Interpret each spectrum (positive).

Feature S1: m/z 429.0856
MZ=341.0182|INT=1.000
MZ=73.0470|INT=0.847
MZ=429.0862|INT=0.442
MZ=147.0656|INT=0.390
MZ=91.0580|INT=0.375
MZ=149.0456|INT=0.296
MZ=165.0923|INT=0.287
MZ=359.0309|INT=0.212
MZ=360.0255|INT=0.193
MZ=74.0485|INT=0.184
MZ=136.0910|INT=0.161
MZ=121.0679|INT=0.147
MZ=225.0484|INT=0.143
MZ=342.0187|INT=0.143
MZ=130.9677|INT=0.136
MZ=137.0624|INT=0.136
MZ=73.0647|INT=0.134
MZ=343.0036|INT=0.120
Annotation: Reads as siloxane background ion. A better scan would help confirm this. RT 1574 s.

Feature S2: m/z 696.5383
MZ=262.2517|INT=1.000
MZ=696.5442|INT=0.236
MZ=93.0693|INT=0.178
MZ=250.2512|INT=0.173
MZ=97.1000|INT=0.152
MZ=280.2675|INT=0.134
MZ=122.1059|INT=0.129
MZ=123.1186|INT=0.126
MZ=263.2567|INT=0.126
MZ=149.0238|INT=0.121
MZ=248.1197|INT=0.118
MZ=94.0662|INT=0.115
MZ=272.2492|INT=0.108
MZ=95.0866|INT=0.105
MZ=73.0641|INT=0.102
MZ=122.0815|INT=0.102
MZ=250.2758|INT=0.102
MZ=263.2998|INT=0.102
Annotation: Likely the lipid HexCer 34:3;O2 (C40H73NO8, [M+H]+). RT 1549 s.
Annotated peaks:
73.0641 C4H9O+
93.0693 C7H9+
97.1000 C7H13+
122.0815 C4H12NO3+
149.0238 C8H5O3+
248.1197 C18H16O+•
250.2512 C17H32N+
262.2517 C18H32N+
272.2492 C20H32+•
696.5442 precursor

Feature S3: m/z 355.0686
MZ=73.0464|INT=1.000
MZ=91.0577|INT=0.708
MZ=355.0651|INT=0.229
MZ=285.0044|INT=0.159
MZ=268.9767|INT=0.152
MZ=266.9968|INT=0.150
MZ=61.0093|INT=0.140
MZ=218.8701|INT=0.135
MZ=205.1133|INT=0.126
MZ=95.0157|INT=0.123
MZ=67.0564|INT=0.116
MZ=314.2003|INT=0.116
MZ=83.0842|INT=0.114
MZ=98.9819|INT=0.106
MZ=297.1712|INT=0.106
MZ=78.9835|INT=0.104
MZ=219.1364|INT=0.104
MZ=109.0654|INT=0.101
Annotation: Low-mass fragments fit 109.0654 C7H9O+, 83.0842 C6H11+. No formula scored well. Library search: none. RT 1579 s.

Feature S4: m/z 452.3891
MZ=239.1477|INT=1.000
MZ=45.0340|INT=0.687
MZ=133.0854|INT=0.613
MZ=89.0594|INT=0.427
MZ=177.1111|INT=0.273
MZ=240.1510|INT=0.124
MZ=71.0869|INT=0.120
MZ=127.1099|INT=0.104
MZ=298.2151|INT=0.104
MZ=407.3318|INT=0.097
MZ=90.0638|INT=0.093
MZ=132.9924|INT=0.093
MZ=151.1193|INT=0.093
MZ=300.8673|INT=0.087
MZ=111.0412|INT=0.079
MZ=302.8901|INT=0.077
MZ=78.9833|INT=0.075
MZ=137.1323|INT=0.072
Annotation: Ion formula probably C24H54NO6+. A better scan would help confirm this. RT 1464 s.
Possible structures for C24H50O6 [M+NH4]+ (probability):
CCCCCCCCCCCCCCOCCOCCOCCOCCOCCO: 24%
not listed: 76%
Annotated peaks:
45.0340 C2H5O+
137.1323 C10H17+
239.1477 C10H23O6+

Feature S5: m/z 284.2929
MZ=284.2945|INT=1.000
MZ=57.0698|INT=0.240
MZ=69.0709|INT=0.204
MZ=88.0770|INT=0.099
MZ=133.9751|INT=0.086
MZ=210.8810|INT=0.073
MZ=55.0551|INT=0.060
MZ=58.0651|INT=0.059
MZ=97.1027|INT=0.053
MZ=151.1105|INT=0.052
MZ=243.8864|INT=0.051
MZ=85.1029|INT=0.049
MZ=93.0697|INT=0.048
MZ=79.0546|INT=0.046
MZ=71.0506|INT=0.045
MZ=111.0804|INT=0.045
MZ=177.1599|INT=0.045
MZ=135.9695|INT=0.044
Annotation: Ion formula probably C18H38NO+. RT 1543 s.

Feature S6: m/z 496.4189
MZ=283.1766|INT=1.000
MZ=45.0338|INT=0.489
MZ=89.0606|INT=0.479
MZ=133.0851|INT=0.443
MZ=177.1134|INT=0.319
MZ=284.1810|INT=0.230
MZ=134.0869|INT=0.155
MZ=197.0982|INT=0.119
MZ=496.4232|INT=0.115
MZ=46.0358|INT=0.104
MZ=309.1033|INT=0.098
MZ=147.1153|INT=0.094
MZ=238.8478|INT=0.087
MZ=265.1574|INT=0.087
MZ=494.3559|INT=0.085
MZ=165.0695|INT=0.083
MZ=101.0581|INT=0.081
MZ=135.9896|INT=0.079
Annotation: Ion formula probably C26H58NO7+. RT 1456 s.
Annotated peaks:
45.0338 C2H5O+
147.1153 C11H15+
283.1766 C12H27O7+
496.4232 precursor

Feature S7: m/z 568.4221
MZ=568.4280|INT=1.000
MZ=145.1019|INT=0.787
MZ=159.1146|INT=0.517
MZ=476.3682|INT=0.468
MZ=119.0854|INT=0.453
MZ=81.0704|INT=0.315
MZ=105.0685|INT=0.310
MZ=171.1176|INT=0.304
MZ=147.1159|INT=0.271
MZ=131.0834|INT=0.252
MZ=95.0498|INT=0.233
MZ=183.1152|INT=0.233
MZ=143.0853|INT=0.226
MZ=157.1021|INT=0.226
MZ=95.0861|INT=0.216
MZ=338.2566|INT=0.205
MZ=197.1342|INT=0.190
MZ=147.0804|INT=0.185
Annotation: Low-mass fragments fit 171.1176 C13H15+, 157.1021 C12H13+, 145.1019 C11H13+, 143.0853 C11H11+, 119.0854 C9H11+, 95.0861 C7H11+, 95.0498 C6H7O+, 81.0704 C6H9+. No formula scored well. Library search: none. RT 1432 s.

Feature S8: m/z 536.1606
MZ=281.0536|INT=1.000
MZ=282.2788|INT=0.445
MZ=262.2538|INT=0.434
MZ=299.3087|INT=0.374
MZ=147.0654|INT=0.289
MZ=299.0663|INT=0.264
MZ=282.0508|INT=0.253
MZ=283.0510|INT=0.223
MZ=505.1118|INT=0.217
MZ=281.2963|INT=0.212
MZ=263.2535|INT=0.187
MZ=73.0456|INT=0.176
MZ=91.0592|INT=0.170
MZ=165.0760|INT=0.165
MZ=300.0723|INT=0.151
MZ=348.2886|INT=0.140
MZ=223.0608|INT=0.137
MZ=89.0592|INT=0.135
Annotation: Reads as siloxane background ion. A better scan would help confirm this. RT 1571 s.

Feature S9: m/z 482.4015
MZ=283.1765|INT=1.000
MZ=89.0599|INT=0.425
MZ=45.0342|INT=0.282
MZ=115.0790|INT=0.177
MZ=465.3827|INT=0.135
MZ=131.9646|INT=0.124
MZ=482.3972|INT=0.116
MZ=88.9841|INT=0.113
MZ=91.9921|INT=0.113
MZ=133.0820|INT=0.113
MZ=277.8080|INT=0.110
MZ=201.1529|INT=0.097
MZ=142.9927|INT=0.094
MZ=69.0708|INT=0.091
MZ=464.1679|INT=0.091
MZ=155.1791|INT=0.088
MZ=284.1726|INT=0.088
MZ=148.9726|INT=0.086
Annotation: Ion formula probably C25H56NO7+. The call may need more than this one scan. RT 1582 s.
Possible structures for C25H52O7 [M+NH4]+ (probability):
CCCCCCCCCCCCCOCCOCCOCCOCCOCCOCCO: 16%
CCCCCCCCCCCC(C)OCCOCCOCCOCCOCCOCCO (in silico): 6%
not listed: 78%
Annotated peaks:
45.0342 C2H5O+
69.0708 C5H9+
155.1791 C11H23+
283.1765 C12H27O7+ (loss of C13H29N)

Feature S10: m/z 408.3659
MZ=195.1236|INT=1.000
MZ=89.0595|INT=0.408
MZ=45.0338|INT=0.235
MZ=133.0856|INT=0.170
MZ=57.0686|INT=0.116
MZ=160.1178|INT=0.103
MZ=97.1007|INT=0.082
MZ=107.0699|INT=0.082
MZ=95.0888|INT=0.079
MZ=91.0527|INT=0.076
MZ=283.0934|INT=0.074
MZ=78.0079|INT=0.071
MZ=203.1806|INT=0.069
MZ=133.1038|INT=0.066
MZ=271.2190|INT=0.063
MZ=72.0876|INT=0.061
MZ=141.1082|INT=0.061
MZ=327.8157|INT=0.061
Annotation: Likely formula C22H46O5 ([M+NH4]+, ion C22H50NO5+). Likely class: Organooxygen compounds. A better scan would help confirm this. RT 1462 s.
Possible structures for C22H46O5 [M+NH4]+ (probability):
2-[2-[2-(2-tetradecoxyethoxy)ethoxy]ethoxy]ethanol, CCCCCCCCCCCCCCOCCOCCOCCOCCO: 24%
not listed: 76%
Annotated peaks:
45.0338 C2H5O+
57.0686 C4H9+
97.1007 C7H13+
107.0699 C4H11O3+
195.1236 C8H19O5+
203.1806 C15H23+

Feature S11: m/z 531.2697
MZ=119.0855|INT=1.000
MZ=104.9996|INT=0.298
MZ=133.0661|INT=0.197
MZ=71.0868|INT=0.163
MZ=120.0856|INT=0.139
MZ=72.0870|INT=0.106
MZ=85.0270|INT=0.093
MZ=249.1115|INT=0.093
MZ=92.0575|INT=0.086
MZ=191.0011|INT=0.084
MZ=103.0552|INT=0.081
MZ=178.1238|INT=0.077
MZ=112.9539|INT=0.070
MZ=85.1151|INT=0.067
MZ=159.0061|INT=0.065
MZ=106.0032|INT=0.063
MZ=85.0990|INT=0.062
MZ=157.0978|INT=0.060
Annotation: Low-mass fragments fit 119.0855 C9H11+, 103.0552 C8H7+. No formula scored well. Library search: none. RT 1456 s.

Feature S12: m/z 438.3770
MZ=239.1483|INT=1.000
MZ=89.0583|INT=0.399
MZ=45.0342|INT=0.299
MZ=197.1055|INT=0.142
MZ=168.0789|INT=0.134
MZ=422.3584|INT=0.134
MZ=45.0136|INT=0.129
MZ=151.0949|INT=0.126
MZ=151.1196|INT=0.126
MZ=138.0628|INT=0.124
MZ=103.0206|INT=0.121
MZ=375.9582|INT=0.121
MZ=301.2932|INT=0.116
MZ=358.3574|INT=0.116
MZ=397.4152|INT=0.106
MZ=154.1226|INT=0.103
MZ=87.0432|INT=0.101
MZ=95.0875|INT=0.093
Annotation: Low-mass fragments fit 89.0583 C4H9O2+, 87.0432 C4H7O2+, 45.0342 C2H5O+. Possible markers: 89.0583 (polyethylene glycol unit). No formula scored well. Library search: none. RT 1536 s.

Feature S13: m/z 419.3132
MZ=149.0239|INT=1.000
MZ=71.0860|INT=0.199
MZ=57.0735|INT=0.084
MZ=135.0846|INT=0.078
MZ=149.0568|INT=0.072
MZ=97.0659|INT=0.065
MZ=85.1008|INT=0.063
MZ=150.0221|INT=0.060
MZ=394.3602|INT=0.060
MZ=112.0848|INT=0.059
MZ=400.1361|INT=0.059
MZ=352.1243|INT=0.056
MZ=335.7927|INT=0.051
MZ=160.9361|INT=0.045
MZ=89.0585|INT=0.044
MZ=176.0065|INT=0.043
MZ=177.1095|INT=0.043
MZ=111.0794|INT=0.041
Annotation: Likely formula C26H42O4 ([M+H]+, ion C26H43O4+). Likely class: Benzene and substituted derivatives. A better scan would help confirm this. RT 1485 s.
Possible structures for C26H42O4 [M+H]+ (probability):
Maxacalcitol, C=C1C(=CC=C2CCCC3(C)C2CCC3C(C)OCCC(C)(C)O)CC(O)CC1O: 12%
Diisononyl phthalate, CC(C)CCCCCCOC(=O)c1ccccc1C(=O)OCCCCCCC(C)C: 8%
Octyl decyl phthalate, CCCCCCCCCCOC(=O)c1ccccc1C(=O)OCCCCCCCC: 3%
not listed: 77%
Annotated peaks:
71.0860 C5H11+
85.1008 C6H13+
111.0794 C7H11O+
149.0239 C8H5O3+

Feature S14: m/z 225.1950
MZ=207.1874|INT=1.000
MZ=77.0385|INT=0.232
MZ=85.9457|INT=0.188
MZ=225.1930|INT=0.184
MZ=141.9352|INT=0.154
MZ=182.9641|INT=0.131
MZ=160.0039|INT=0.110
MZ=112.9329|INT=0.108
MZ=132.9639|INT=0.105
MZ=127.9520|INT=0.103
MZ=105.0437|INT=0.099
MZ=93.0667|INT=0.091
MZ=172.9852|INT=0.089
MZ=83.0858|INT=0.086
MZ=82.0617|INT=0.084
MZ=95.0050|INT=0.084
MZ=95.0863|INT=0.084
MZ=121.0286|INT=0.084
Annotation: Likely formula C13H24N2O ([M+H]+, ion C13H25N2O+). RT 1554 s.

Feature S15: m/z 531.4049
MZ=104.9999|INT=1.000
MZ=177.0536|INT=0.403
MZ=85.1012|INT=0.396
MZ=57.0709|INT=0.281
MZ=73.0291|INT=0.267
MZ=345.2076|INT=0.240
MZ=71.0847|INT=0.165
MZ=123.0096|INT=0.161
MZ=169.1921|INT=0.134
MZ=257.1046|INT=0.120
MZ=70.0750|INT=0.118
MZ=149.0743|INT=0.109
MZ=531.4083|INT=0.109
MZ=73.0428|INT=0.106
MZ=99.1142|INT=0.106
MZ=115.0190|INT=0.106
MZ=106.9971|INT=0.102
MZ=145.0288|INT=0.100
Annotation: Tentatively CCCCCCCCCCCCOC(=O)CCSCCC(=O)OCCCCCCC(O)CCCCC or a related isomer (C30H58O5S, [M+H]+). RT 1517 s.
Possible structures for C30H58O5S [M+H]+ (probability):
Didodecyl 3,3'-sulphinylbispropionate, CCCCCCCCCCCCOC(=O)CC[S+]([O-])CCC(=O)OCCCCCCCCCCCC: 30%
CCCCCCCCCCCCOC(=O)CCSCCC(=O)OCCCCCCC(O)CCCCC: 8%
not listed: 62%
Annotated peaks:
57.0709 C4H9+
71.0847 C5H11+
73.0291 C3H5O2+
85.1012 C6H13+
104.9999 C3H5O2S+
106.9971 C2H3O5+
123.0096 C3H7O3S+
345.2076 C18H33O4S+ (loss of C12H26O)
531.4083 precursor

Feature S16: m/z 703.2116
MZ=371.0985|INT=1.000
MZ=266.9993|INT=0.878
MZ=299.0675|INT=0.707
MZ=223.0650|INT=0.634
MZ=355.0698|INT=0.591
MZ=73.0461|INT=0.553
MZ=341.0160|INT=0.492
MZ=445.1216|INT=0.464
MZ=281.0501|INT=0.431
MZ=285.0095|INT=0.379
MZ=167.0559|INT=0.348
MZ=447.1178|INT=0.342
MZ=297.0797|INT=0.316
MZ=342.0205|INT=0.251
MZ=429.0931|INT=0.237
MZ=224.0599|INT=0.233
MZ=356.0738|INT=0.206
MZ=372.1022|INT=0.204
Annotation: No formula scored well. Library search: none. RT 1571 s.

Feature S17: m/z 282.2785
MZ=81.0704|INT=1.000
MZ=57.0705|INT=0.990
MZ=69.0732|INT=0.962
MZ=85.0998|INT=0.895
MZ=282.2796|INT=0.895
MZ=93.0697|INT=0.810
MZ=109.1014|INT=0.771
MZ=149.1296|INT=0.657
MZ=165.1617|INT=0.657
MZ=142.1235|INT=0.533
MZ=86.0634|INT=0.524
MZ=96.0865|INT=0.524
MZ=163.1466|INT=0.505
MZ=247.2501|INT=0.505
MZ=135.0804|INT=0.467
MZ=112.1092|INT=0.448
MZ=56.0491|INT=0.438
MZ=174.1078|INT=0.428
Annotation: Ion formula C18H36NO+; adduct and structure open. Some main peaks are unassigned, so the spectrum may be mixed. RT 1565 s.

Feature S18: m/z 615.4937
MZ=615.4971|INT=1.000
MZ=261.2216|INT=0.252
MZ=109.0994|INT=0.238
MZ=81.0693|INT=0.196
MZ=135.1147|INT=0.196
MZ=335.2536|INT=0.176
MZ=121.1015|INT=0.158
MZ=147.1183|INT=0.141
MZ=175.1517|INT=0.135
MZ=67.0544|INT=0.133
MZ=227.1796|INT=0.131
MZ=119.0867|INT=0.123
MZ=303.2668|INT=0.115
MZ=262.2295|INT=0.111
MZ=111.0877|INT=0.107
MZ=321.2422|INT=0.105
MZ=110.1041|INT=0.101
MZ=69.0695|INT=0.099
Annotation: Likely formula C39H66O5 ([M+H]+, ion C39H67O5+). RT 1572 s.
Annotated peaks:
67.0544 C5H7+
69.0695 C5H9+
81.0693 C6H9+
121.1015 C9H13+
227.1796 C17H23+
261.2216 C18H29O+
262.2295 C18H30O+•
303.2668 C21H35O+
321.2422 C20H33O3+
615.4971 precursor

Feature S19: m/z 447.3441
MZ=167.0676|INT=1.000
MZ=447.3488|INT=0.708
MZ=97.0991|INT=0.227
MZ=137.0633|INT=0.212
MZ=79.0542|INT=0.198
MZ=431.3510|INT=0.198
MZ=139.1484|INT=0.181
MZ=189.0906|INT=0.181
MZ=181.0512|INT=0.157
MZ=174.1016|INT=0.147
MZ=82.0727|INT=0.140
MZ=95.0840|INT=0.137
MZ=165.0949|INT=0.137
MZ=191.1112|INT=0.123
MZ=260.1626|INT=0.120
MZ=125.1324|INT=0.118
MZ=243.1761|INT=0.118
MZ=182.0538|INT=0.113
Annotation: Ion formula C28H47O4+; adduct and structure open. A better scan would help confirm this. Some main peaks are unassigned, so the spectrum may be mixed. RT 1547 s.

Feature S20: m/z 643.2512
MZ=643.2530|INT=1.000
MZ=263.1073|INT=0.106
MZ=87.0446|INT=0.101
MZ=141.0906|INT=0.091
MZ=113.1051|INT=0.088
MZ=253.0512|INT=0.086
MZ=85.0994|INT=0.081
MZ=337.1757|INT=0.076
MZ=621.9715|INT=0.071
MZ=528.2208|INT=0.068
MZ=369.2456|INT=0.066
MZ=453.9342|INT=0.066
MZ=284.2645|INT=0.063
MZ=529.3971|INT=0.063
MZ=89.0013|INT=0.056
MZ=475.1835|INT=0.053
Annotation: Likely formula C36H36N4O6 ([M+Na]+, ion C36H36N4NaO6+). Likely class: Tetrapyrroles and derivatives. This ion alone may not settle the call. RT 1514 s.
Annotated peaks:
87.0446 C4H7O2+
141.0906 C8H13O2+
263.1073 C18H15O2+
369.2456 C27H31N+•
643.2530 precursor

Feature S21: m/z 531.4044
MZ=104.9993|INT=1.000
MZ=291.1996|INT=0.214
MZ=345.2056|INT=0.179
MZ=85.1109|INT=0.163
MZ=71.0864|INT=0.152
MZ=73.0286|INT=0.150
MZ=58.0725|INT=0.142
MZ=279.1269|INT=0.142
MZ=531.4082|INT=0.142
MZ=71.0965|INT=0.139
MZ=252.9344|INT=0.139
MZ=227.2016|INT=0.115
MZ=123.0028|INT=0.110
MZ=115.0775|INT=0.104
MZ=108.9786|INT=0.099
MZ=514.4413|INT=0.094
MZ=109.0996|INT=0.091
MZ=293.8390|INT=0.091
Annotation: Likely formula C30H58O5S ([M+H]+, ion C30H59O5S+). RT 1561 s.
Possible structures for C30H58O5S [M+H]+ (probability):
Didodecyl 3,3'-sulphinylbispropionate, CCCCCCCCCCCCOC(=O)CC[S+]([O-])CCC(=O)OCCCCCCCCCCCC: 42%
CCCCCCCCCCCCOC(=O)CCSCC(O)C(=O)OCCCCCCCCCCCC: 7%
not listed: 51%
Annotated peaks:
71.0864 C5H11+
73.0286 C3H5O2+
104.9993 C3H5O2S+
227.2016 C14H27O2+
279.1269 C12H23O5S+
291.1996 C15H31O3S+
531.4082 precursor

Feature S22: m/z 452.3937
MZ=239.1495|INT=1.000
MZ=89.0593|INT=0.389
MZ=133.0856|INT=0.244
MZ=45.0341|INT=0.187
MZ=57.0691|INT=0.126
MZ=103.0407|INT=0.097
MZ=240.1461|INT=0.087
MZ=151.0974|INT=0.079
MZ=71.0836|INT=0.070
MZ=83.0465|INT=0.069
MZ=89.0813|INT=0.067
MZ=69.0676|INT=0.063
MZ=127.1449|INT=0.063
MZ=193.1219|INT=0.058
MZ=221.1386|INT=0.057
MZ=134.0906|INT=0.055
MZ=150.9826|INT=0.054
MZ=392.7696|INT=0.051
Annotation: Ion formula probably C24H54NO6+. A better scan would help confirm this. RT 1451 s.
Possible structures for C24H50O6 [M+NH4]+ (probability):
CCCCCCCCCCCCCCOCCOCCOCCOCCOCCO: 27%
CCCCCCCOCCOCCOCCOCCOCCOCCCCCCC: 6%
not listed: 67%
Annotated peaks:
45.0341 C2H5O+
57.0691 C4H9+
151.0974 C6H15O4+
193.1219 C12H17O2+
239.1495 C10H23O6+

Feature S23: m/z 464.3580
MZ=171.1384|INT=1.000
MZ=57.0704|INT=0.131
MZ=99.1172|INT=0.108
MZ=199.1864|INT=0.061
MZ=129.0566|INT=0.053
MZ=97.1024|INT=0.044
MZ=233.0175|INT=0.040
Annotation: Ion formula probably C24H50NO7+. A better scan would help confirm this. RT 1449 s.
Possible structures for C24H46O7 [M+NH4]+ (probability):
Tetraethylene glycol di(2-ethylhexanoate), CCCCC(CC)C(=O)OCCOCCOCCOCCOC(=O)C(CC)CCCC: 16%
2-[2-[2-(2-octanoyloxyethoxy)ethoxy]ethoxy]ethyl octanoate, CCCCCCCC(=O)OCCOCCOCCOCCOC(=O)CCCCCCC: 3%
not listed: 81%
Annotated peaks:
57.0704 C4H9+
99.1172 C7H15+
171.1384 C10H19O2+

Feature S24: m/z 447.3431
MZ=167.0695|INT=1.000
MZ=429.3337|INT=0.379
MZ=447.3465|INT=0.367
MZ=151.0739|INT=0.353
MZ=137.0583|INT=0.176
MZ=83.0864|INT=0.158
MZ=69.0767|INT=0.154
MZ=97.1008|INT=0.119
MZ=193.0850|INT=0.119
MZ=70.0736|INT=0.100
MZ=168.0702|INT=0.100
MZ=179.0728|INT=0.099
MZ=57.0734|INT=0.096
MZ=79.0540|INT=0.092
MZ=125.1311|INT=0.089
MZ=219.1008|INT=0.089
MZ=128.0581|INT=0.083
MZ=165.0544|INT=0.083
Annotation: Ion formula probably C28H47O4+. A better scan would help confirm this. RT 1522 s.
Annotated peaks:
79.0540 C6H7+
83.0864 C6H11+
97.1008 C7H13+
125.1311 C9H17+
137.0583 C8H9O2+
151.0739 C9H11O2+
165.0544 C9H9O3+
167.0695 C9H11O3+
193.0850 C11H13O3+
219.1008 C13H15O3+
429.3337 C28H45O3+ (loss of H2O)
447.3465 precursor

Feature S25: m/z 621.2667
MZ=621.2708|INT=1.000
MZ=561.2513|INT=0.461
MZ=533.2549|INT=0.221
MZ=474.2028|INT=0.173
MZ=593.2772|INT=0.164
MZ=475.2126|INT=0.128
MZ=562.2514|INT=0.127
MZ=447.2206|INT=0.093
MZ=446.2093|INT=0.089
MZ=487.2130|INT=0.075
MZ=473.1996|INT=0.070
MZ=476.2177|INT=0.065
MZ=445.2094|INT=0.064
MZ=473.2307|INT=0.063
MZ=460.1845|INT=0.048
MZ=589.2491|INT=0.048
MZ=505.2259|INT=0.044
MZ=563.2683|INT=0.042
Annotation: Ion formula probably C33H42NaO10+. A better scan would help confirm this. RT 1510 s.
Annotated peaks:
460.1845 C26H29NaO6+•
474.2028 C27H31NaO6+•
475.2126 C29H31O6+ (loss of C4H11NaO4)
487.2130 C30H31O6+ (loss of C3H11NaO4)
533.2549 C32H37O7+ (loss of CH5NaO3)
561.2513 C33H37O8+ (loss of H5NaO2)
621.2708 precursor

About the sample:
Species: Nepenthes x ventrata
Instrument: Bruker Daltonics maXis series
Preparation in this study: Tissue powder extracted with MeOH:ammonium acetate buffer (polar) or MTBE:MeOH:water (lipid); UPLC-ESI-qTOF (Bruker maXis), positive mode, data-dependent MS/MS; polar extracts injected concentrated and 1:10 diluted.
Run details: material: pitcher tissue; treatment: untreated (no prey); time: 72 h; method: diluted 1:10 injection, positive mode; extract: polar (methanol buffer)
Project: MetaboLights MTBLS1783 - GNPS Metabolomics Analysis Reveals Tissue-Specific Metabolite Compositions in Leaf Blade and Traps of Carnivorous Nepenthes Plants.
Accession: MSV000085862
